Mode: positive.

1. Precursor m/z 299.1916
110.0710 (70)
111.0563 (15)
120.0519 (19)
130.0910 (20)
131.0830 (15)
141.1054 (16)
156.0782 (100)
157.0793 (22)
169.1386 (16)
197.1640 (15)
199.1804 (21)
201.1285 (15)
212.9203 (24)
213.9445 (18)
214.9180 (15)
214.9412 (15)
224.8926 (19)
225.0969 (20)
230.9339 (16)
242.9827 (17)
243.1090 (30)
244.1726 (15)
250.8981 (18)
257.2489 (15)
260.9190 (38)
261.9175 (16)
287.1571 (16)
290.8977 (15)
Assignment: No confident formula. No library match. Observed at 1.1 min.

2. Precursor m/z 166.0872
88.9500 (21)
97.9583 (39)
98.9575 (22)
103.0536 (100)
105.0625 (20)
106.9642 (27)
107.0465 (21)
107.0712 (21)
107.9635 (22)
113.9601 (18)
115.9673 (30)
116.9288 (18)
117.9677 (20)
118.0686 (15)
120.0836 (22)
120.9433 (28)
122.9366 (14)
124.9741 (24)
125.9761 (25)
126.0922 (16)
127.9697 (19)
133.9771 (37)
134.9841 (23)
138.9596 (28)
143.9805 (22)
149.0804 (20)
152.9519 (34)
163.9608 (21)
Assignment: C9H12NO2+; most likely C9H11NO2 as [M+H]+. No structure assigned. Much of the strong signal is not assigned to this ion. Observed at 1.1 min.

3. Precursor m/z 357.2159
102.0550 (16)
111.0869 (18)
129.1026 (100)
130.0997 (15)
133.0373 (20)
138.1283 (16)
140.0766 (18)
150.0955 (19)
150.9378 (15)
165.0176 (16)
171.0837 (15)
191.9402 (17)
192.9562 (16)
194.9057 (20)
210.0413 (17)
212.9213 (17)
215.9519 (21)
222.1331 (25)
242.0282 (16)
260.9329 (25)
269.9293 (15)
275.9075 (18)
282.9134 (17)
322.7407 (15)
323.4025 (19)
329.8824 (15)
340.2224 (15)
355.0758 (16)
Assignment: No confident formula. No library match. Observed at 1.2 min.

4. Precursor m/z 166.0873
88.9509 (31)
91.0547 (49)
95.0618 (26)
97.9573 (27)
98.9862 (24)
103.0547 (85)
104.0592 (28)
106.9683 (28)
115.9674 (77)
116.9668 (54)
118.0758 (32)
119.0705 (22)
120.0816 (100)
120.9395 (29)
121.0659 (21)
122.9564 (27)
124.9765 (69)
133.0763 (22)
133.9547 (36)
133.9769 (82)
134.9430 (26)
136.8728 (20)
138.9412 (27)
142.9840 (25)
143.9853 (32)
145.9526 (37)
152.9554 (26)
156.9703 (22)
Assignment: C9H12NO2+; most likely C9H11NO2 as [M+H]+. No structure assigned. Much of the strong signal is not assigned to this ion. Observed at 1.2 min.

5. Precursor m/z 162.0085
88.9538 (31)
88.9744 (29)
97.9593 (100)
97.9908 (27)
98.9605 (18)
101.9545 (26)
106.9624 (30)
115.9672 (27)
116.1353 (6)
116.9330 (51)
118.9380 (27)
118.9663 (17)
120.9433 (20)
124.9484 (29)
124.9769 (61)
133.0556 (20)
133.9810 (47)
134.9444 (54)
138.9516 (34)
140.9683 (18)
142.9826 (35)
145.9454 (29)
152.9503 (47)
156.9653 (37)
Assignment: Reads as inorganic or metal-containing ion. Confidence 0.80. Observed at 1.2 min.

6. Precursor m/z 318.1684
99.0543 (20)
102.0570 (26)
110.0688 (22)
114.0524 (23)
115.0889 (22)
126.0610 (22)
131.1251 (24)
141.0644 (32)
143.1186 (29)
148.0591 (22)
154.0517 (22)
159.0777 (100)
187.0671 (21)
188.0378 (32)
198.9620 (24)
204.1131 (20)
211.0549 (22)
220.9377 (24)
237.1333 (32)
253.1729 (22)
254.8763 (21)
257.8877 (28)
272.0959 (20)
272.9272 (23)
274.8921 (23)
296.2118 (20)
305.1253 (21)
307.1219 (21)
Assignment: Tentative composition C13H24N3O6+. Much of the strong signal is not assigned to this ion. Observed at 1.2 min.

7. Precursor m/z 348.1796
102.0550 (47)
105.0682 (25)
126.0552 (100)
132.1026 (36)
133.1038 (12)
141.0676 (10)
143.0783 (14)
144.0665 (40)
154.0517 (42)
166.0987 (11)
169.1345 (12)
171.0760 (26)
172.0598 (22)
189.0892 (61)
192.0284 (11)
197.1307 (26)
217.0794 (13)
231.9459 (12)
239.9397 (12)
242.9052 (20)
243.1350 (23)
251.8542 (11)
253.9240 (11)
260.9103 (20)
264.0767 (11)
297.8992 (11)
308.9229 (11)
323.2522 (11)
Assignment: Tentative composition C14H26N3O7+. Observed at 1.2 min.

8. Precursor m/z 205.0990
91.0538 (17) (C7H7+)
92.0015 (6)
97.9942 (7)
106.0706 (7)
115.0537 (11)
116.9302 (8)
117.0578 (23) (C8H7N+•)
118.0661 (100) (C8H8N+ loss of C3H5NO2)
119.0688 (32)
120.9542 (6)
128.0484 (6)
130.0656 (21) (C9H8N+ loss of C2H5NO2)
132.0788 (10)
133.0865 (6)
134.0676 (5)
142.0651 (23) (C10H8N+ loss of CH5NO2)
143.0742 (42) (C10H9N+•)
144.0801 (10)
145.0619 (7)
145.0835 (6)
146.0600 (18) (C9H8NO+ loss of C2H5NO)
152.9544 (5)
156.9977 (5)
159.0900 (11)
176.9768 (5)
181.9141 (6)
188.9301 (5)
196.9381 (6)
Assignment: [M+H]+ of C11H12N2O2; best candidate, uncertain: Tryptophan, NC(Cc1c[nH]c2ccccc12)C(=O)O. Class: Indoles and derivatives. This scan alone may not settle the call. Confidence 0.67. Observed at 1.3 min.
Structure candidates for C11H12N2O2 [M+H]+, most likely first: Tryptophan, NC(Cc1c[nH]c2ccccc12)C(=O)O, p=67% | none of these, p=33%

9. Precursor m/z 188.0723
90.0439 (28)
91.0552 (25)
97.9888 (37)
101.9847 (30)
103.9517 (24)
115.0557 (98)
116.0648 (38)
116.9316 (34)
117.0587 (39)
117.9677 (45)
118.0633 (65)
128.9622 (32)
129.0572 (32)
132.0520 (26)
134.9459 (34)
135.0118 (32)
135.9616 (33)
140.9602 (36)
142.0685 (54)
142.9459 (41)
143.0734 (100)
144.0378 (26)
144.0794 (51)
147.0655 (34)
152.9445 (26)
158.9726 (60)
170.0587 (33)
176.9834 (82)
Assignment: The ion is C11H10NO2+. Much of the strong signal is not assigned to this ion. Observed at 1.3 min.

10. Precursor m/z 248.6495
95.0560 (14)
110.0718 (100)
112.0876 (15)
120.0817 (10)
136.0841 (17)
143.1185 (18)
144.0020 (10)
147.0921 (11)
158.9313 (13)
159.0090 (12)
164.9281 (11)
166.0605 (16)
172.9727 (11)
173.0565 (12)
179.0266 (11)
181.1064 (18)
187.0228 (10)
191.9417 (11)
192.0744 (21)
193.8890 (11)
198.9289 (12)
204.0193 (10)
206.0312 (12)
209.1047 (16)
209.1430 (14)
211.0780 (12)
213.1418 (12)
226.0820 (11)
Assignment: No confident formula. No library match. Observed at 1.3 min.

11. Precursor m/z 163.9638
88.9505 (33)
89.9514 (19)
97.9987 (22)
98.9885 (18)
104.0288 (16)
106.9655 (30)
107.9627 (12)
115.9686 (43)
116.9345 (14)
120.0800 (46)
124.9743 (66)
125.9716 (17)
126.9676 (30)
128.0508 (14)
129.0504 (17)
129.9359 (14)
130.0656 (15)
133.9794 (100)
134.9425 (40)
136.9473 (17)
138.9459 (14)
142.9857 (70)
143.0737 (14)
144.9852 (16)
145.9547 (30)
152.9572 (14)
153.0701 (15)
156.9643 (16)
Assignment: Reads as inorganic or metal-containing ion. Confidence 0.65. Observed at 1.3 min.

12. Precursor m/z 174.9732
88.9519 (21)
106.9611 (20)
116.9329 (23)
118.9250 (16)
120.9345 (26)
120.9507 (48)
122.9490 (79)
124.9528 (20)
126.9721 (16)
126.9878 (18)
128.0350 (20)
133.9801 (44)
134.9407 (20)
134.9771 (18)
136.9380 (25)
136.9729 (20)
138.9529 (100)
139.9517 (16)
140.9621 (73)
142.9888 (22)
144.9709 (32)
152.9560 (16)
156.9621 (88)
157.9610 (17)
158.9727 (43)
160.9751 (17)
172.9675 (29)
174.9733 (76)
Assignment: Reads as inorganic or metal-containing ion. Confidence 0.65. Observed at 1.3 min.

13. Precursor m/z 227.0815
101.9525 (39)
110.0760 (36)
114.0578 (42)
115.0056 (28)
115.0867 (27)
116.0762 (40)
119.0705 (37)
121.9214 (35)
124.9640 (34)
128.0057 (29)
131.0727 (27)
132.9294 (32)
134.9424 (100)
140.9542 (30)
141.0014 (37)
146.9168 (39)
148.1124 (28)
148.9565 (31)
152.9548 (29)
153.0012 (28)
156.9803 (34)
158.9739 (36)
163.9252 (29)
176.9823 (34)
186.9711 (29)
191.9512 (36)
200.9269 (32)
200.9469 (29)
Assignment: Tentative composition C11H12N2NaO2+. This ion alone may not settle the call. Much of the strong signal is not assigned to this ion. Observed at 1.3 min.

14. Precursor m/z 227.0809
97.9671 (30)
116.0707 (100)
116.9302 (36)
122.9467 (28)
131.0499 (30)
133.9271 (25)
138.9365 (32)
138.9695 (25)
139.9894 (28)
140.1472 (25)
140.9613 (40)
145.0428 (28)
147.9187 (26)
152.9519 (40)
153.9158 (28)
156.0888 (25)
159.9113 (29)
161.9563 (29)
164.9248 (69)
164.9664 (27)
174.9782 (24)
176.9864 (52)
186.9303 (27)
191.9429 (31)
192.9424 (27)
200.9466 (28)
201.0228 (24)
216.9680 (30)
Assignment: Tentative composition C11H12N2NaO2+. This ion alone may not settle the call. Much of the strong signal is not assigned to this ion. Observed at 1.3 min.

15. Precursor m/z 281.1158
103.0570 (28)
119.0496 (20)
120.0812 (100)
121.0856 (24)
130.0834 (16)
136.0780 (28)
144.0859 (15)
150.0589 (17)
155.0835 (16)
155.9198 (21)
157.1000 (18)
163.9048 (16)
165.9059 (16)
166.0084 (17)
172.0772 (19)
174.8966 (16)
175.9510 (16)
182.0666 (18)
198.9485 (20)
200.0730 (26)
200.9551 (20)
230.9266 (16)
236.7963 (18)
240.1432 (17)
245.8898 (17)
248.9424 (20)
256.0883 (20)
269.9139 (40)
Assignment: Tentative composition C13H17N2O5+. Much of the strong signal is not assigned to this ion. Observed at 1.4 min.

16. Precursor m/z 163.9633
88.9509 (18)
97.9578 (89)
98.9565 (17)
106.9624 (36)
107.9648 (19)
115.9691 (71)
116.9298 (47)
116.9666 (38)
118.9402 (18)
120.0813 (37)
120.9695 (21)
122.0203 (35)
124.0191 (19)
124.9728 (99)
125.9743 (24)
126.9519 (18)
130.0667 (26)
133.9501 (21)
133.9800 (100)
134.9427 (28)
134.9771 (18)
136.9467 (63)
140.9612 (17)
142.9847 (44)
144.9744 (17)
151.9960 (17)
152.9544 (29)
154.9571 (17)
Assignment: Reads as inorganic or metal-containing ion. Confidence 0.80. Observed at 1.4 min.

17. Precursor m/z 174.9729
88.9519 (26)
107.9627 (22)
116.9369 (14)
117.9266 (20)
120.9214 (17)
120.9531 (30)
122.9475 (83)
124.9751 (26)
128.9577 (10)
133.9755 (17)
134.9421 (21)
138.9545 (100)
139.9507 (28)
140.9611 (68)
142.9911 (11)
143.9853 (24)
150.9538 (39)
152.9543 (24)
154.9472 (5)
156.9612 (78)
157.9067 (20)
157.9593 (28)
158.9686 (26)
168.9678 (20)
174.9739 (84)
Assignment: Reads as inorganic or metal-containing ion. Confidence 0.80. Observed at 1.4 min.

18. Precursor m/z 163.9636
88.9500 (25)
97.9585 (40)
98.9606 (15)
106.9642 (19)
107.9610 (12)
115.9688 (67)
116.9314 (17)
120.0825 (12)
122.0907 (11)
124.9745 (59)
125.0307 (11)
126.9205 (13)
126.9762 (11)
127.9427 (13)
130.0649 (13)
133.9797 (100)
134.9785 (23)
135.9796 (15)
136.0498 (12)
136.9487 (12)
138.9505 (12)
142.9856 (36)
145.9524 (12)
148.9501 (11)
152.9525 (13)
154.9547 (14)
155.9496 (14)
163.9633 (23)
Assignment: Reads as inorganic or metal-containing ion. Confidence 0.80. Observed at 1.5 min.

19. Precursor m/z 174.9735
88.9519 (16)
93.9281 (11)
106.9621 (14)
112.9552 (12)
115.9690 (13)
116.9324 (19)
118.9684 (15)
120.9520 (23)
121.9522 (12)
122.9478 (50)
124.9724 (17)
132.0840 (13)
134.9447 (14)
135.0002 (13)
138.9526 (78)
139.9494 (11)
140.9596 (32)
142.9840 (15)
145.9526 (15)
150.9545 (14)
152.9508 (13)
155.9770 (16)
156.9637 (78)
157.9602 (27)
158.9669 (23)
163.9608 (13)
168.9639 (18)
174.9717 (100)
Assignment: Reads as inorganic or metal-containing ion. Confidence 0.65. Observed at 1.5 min.

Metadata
Organism or sample type: Homo sapiens
Acquired on: maXis
Preparation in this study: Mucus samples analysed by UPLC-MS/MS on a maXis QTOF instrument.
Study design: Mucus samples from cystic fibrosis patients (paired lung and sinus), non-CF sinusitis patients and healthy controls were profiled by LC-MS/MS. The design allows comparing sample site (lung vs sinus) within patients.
Material: sinus mucus
Project: CF sinusitis samples
